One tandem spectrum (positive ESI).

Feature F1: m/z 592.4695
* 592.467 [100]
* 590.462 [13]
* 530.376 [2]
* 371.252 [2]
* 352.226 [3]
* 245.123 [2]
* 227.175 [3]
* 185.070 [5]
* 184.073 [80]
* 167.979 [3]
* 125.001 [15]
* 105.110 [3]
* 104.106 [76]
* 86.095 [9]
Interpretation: Tentatively the lipid LPC O-24:1 (C32H66NO6P, [M+H]+). Retention time: 567 s.
Peak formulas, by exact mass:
- 592.467: C32H67NO6P+ precursor
- 104.106: C5H14NO+
- 86.095: C5H12N+

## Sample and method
Sample origin: Homo sapiens
Instrument: maXis
Preparation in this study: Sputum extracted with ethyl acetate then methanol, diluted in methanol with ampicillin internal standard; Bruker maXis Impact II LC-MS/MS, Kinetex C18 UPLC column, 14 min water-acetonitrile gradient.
Material: sputum
Clinical group: cystic fibrosis
Method: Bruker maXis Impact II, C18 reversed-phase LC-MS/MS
Extract: ethyl acetate and methanol
Dataset: Longitudinal CF Sputum Samples
